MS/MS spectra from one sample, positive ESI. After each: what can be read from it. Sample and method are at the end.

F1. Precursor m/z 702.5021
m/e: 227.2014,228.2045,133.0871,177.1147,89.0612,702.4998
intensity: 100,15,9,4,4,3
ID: [M+NH4]+ of C34H68O13; probably CCCCCCCCCCCC(=O)OCCOCCOCCOCCOCCOCCOCCOCCOCCOCCOCCO or a near isomer. Likely class: Fatty Acyls. Observed at 450 s.
Annotated peaks: m/z 227.2014 C14H27O2+; m/z 702.4998 C34H72NO13+ (precursor)
Chance of each structure for C34H68O13 [M+NH4]+: 0.76 CCCCCCCCCCCC(=O)OCCOCCOCCOCCOCCOCCOCCOCCOCCOCCOCCO; 0.24 none of these

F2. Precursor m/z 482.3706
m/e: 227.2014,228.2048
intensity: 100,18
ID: [M+NH4]+ of C24H48O8; probably CCCCCCCCCCCC(=O)OCCOCCOCCOCCOCCOCCO or a near isomer. Likely class: Fatty Acyls. Observed at 452 s.
Annotated peaks: m/z 227.2014 C14H27O2+
Chance of each structure for C24H48O8 [M+NH4]+: 0.76 CCCCCCCCCCCC(=O)OCCOCCOCCOCCOCCOCCO; 0.24 none of these

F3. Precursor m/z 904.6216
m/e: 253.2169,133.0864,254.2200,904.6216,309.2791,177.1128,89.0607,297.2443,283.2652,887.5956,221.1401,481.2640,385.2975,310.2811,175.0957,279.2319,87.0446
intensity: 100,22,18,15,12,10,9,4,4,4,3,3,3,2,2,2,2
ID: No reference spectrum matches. Formula: undetermined. Small ions: 133.0864 C6H13O3+, 89.0607 C4H9O2+. Commonly read as 133.0864 (polyethylene glycol unit), though other structures fit. Observed at 458 s.

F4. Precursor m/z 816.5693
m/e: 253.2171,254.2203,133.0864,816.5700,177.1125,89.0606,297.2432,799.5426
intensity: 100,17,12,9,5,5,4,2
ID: Ion formula probably C40H82NO15+. The call may need more than this one scan. Observed at 460 s.
Annotated peaks: m/z 89.0606 C4H9O2+; m/z 133.0864 C6H13O3+; m/z 177.1125 C8H17O4+; m/z 253.2171 C16H29O2+; m/z 816.5700 C40H82NO15+ (precursor)
Chance of each structure for C40H78O15 [M+NH4]+: 0.23 CCCCCCCC(=O)OCCOCCOCCOCCOCCOCCOCCOCCOCCOCCOCCOCCOC(=O)CCCCCCC; 0.06 CCCCCCCCCC(=O)OCCOCCOCCOCCOCCOCCOCCOCCOCCOCCOCCOCCOC(=O)CCCCC; 0.06 CCCCC(CC)C(=O)OCCOCCOCCOCCOCCOCCOCCOCCOCCOCCOCCOCCOC(=O)C(CC)CCCC; 0.05 CCCCCCCC(=O)OCCOCCOCCOCCOCCOCCOCCOCCOCCOCCOCCOCCOC(=O)C(CC)CCCC; 0.60 none of these

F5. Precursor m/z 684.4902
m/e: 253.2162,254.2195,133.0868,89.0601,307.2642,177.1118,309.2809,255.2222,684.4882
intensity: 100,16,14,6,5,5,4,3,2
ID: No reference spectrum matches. Formula: undetermined. Small ions: 133.0868 C6H13O3+, 89.0601 C4H9O2+. Observed at 463 s.

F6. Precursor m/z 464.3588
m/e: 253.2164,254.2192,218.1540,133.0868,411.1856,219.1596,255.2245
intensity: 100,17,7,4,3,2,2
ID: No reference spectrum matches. Ranked ion formulas (unconfirmed): C24H50NO7+ (66% of fragment height). Top candidate: [M+NH4]+ of C24H46O7. Assuming C24H50NO7+: assigned ions: 253.2164 C16H29O2+, 218.1540 C14H20NO+. Observed at 466 s.

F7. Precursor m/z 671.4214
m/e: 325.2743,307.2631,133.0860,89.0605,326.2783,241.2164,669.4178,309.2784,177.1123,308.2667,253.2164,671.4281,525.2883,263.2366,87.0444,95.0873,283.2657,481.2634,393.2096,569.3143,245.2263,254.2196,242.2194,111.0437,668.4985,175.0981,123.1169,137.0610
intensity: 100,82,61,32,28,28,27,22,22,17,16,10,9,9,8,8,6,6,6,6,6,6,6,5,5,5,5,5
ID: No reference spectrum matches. Formula: undetermined. Small ions: 123.1169 C9H15+, 89.0605 C4H9O2+, 87.0444 C4H7O2+. Commonly read as 89.0605 (polyethylene glycol unit), though other structures fit. Observed at 468 s.

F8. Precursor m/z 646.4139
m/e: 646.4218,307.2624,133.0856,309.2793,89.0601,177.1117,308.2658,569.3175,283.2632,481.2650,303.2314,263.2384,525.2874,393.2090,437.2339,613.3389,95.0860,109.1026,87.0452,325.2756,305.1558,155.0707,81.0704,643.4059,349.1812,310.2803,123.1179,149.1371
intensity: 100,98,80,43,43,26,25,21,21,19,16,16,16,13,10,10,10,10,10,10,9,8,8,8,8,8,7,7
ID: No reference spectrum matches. Formula: undetermined. Small ions: 155.0707 C8H11O3+, 95.0860 C7H11+, 89.0601 C4H9O2+, 81.0704 C6H9+. Commonly read as 89.0601 (polyethylene glycol unit), though other structures fit. Observed at 468 s.

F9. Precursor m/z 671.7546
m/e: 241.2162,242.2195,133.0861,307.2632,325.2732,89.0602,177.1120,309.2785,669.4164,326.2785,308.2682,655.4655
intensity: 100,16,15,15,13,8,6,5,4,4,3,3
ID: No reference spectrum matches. Formula: undetermined. Small ions: 133.0861 C6H13O3+, 89.0602 C4H9O2+. Observed at 470 s.

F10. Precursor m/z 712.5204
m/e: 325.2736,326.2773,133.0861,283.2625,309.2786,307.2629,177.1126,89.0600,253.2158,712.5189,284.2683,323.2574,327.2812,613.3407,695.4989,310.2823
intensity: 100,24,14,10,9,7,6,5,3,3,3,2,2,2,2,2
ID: C36H74NO12+; most likely C36H70O12 as [M+NH4]+. No structure assigned. Observed at 472 s.
Annotated peaks: m/z 89.0600 C4H9O2+; m/z 133.0861 C6H13O3+; m/z 177.1126 C8H17O4+; m/z 283.2625 C18H35O2+; m/z 307.2629 C20H35O2+; m/z 309.2786 C20H37O2+; m/z 325.2736 C20H37O3+; m/z 712.5189 C36H74NO12+ (precursor)

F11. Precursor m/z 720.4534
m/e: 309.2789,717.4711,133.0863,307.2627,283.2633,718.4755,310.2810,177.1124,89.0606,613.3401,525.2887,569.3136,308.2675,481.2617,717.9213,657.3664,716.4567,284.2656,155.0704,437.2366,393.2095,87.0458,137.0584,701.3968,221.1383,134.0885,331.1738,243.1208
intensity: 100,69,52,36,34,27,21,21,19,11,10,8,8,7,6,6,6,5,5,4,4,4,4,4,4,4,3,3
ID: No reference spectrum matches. Formula: undetermined. Small ions: 133.0863 C6H13O3+, 89.0606 C4H9O2+. Commonly read as 133.0863 (polyethylene glycol unit), 89.0606 (polyethylene glycol unit), though other structures fit. Observed at 476 s.

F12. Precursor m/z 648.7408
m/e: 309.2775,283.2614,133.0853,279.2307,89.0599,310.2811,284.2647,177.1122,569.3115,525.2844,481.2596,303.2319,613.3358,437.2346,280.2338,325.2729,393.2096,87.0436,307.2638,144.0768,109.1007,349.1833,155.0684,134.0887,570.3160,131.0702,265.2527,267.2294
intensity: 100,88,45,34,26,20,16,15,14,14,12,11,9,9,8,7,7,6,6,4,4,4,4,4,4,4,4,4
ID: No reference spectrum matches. Formula: undetermined. Small ions: 89.0599 C4H9O2+, 87.0436 C4H7O2+. Commonly read as 89.0599 (polyethylene glycol unit), though other structures fit. Observed at 479 s.

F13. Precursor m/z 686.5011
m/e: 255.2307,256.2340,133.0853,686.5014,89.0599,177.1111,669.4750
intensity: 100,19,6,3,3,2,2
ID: Tentatively CCCCCCCCCCCCCC(=O)OCCOCCOCCOCCOCCOCCOCCOCCOCCOCCO or a related isomer (C34H68O12, [M+NH4]+). Likely class: Fatty Acyls. Observed at 490 s.
Annotated peaks: m/z 133.0853 C6H13O3+; m/z 255.2307 C16H31O2+; m/z 686.5014 C34H72NO12+ (precursor)
Chance of each structure for C34H68O12 [M+NH4]+: 0.50 CCCCCCCCCCCCCC(=O)OCCOCCOCCOCCOCCOCCOCCOCCOCCOCCO; 0.50 none of these

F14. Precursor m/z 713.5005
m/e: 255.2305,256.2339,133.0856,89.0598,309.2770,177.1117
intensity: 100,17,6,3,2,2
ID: [M+H]+ of C36H72O13; probably CCCCCCCCCCCCCC(=O)OCCOCCOCCOCCOCCOCCOCCOCCOCCOCCOCCO or a near isomer. Observed at 491 s.
Annotated peaks: m/z 133.0856 C6H13O3+; m/z 255.2305 C16H31O2+
Chance of each structure for C36H72O13 [M+H]+: 0.72 CCCCCCCCCCCCCC(=O)OCCOCCOCCOCCOCCOCCOCCOCCOCCOCCOCCO; 0.28 none of these

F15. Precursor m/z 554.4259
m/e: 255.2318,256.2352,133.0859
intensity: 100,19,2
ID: [M+NH4]+ of C28H56O9; probably CCCCCCCCCCCCCC(=O)OCCOCCOCCOCCOCCOCCOCCO or a near isomer. Likely class: Fatty Acyls. Observed at 494 s.
Annotated peaks: m/z 255.2318 C16H31O2+
Chance of each structure for C28H56O9 [M+NH4]+: 0.74 CCCCCCCCCCCCCC(=O)OCCOCCOCCOCCOCCOCCOCCO; 0.26 none of these

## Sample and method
Source given for the study: food metagenome
Acquired on: maXis
This injection: method: C18 RP-UHPLC, positive mode, maXis Impact; extract: ethanol
Data set: GFOP - Food - Plate8 normalLQ
